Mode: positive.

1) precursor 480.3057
111.079 13
135.117 26 C10H15+
173.020 13 C3H10O6P+
184.072 18
187.104 12
308.295 12 C20H38NO+
337.270 24
339.287 100 C21H39O3+
340.289 18
478.323 16
ID: Ion formula probably C23H47NO7P+. Likely class: Glycerophospholipids. Confidence 0.81. Elutes at 392 s.

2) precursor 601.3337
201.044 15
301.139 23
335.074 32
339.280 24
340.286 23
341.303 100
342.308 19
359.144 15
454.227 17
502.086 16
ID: Tentatively the lipid LPI 18:0 (C27H53O12P, [M+H]+). Elutes at 399 s.

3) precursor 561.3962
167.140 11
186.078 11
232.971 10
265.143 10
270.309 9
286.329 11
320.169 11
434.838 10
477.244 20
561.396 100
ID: Ion formula probably C28H58NaO9+. Another ion of the same compound would help confirm this. Elutes at 433 s.

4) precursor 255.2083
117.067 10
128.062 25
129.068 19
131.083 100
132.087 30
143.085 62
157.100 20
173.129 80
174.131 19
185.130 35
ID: Ion formula probably C19H27+. This scan alone may not settle the call. Some main peaks are unassigned, so the spectrum may be mixed. Elutes at 439 s.

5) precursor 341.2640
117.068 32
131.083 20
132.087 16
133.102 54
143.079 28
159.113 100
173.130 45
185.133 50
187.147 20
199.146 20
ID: Fragments with one fitting formula: 133.102 C10H13+. No confident formula. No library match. Elutes at 439 s.

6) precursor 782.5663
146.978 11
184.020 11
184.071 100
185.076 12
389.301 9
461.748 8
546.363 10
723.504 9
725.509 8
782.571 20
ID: Composition C44H81NO8P+; not identified further. Elutes at 441 s.

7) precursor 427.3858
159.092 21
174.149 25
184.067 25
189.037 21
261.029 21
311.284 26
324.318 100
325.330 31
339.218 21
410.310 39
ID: Ion formula probably C25H51N2O3+. This scan alone may not settle the call. Some main peaks are unassigned, so the spectrum may be mixed. Elutes at 443 s.

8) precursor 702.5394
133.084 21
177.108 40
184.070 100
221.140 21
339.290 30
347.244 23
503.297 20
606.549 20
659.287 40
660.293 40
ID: Ion formula probably C39H77NO7P+. Elutes at 450 s.

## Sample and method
Organism listed for the study: Homo sapiens
MS platform: maXis
Dose: pH 5.5
Study: WinCF pH Experiment Dec 2015
Repository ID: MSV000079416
